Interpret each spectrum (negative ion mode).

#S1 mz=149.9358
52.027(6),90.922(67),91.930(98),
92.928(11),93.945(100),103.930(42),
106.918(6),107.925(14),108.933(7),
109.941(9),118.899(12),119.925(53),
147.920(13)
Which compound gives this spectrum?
Likely inorganic or metal-containing ion. tR 1592 s. CE 21.5.

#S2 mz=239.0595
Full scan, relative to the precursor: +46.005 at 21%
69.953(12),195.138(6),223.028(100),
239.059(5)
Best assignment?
Ranked ion formulas (unconfirmed): C8H15O6S- 0.43; C11H12ClN2O2- 0.14. tR 1593 s. CE 21.5.

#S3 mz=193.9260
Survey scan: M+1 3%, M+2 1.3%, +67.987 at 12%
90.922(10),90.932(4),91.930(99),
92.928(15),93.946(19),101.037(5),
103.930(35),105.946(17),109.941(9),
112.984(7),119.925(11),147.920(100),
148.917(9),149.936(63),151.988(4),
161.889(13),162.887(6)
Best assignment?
Likely inorganic or metal-containing ion. tR 1593 s. CE 21.5.

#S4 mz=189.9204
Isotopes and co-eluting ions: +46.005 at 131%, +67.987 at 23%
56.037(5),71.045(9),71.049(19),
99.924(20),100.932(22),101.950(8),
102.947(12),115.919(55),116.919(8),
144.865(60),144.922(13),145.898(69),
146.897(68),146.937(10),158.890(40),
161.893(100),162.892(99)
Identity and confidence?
Likely inorganic or metal-containing ion. tR 1594 s. CE 21.5.

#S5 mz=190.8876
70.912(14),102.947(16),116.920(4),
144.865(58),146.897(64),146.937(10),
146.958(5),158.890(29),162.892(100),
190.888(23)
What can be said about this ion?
Likely inorganic or metal-containing ion. The spectrum may be mixed. tR 1594 s. CE 21.5.

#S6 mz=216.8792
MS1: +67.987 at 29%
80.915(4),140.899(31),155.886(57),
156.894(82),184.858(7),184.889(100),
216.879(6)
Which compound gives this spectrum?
Likely inorganic or metal-containing ion. tR 1592 s. CE 21.5.

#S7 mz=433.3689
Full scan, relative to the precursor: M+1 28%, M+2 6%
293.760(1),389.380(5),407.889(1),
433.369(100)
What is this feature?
Tentative composition C28H49O3-. tR 1599 s. CE 21.5.
Peak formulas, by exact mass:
  389.380 C27H49O- (loss of CO2)
  433.369 C28H49O3- precursor

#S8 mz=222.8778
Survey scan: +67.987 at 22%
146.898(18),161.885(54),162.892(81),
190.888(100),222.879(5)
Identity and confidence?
Likely inorganic or metal-containing ion. tR 1595 s. CE 21.5.

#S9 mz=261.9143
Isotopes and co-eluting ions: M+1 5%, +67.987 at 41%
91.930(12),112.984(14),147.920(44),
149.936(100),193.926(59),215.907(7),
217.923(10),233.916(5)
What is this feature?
Likely inorganic or metal-containing ion. tR 1593 s. CE 21.5.

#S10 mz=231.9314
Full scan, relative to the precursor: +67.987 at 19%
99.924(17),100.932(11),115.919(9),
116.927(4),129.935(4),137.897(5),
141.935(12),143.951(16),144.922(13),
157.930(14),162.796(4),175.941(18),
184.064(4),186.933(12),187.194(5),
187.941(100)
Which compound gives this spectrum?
Likely inorganic or metal-containing ion. tR 1592 s. CE 21.5.

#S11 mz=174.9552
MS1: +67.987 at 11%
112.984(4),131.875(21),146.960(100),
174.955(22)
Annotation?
Likely inorganic or metal-containing ion. This scan alone may not settle the call. tR 1592 s. CE 21.5.

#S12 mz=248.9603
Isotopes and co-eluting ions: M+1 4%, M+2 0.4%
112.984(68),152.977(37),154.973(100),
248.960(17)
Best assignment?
Likely inorganic or metal-containing ion. tR 1595 s. CE 21.5.

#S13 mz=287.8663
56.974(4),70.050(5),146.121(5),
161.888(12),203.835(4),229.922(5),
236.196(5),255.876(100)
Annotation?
Likely inorganic or metal-containing ion. tR 1593 s. CE 21.5.

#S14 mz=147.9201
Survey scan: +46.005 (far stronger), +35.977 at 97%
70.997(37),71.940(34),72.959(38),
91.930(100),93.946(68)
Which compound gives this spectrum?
Likely inorganic or metal-containing ion. tR 1591 s. CE 21.5.

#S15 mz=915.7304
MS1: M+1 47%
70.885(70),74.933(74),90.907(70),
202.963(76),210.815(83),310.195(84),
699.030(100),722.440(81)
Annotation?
Tentative composition C56H99O9-. This scan alone may not settle the call. Some main peaks are unassigned, so the spectrum may be mixed. tR 1598 s. CE 21.5.

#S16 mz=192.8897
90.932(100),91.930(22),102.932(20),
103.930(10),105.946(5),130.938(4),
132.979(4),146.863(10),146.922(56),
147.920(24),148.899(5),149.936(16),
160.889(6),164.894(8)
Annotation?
Likely inorganic or metal-containing ion. The spectrum may be mixed. tR 1596 s. CE 21.5.

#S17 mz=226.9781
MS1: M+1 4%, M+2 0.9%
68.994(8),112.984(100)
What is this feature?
Likely inorganic or metal-containing ion. This scan alone may not settle the call. tR 1603 s. CE 21.5.

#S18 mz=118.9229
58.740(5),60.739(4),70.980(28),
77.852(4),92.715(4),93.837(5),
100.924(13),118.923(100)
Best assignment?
Likely inorganic or metal-containing ion. This scan alone may not settle the call. The spectrum may be mixed. tR 1592 s. CE 21.5.

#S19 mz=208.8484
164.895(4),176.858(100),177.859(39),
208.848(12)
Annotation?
Likely inorganic or metal-containing ion. tR 1604 s. CE 21.5.

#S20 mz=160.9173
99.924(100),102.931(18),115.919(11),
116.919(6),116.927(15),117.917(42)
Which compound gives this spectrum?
Likely inorganic or metal-containing ion. The spectrum may be mixed. tR 1604 s. CE 21.5.

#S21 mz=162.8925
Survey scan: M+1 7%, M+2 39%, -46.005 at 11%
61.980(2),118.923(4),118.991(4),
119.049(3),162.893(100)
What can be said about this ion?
Likely inorganic or metal-containing ion. This scan alone may not settle the call. tR 1594 s. CE 21.5.

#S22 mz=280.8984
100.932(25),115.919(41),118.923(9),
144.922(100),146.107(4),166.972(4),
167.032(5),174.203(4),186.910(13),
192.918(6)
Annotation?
Likely inorganic or metal-containing ion. tR 1592 s. CE 21.5.

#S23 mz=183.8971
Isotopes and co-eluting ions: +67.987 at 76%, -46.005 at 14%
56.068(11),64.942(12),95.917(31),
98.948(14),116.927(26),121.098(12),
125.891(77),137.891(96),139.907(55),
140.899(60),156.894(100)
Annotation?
Likely inorganic or metal-containing ion. tR 1591 s. CE 21.5.

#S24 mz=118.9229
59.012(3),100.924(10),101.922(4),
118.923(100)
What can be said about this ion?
Likely inorganic or metal-containing ion. This scan alone may not settle the call. The spectrum may be mixed. tR 1604 s. CE 21.5.

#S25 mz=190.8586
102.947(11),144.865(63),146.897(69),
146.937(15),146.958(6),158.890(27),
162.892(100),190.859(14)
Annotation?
Likely inorganic or metal-containing ion. The spectrum may be mixed. tR 1593 s. CE 21.5.

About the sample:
Organism or sample type: Solanum lycopersicum
Acquired on: Thermo Q Exactive Plus Orbitrap
Sample: extract: isopropanol/chloroform/methanol lipid extraction; treatment: hypoxia (48 h waterlogging); method: C30 reversed phase, negative mode; material: roots; strain: Moneymaker; chromatography: Reversed phase; Thermo Accucore C30 (150 x 2.1mm,2.6um)
Data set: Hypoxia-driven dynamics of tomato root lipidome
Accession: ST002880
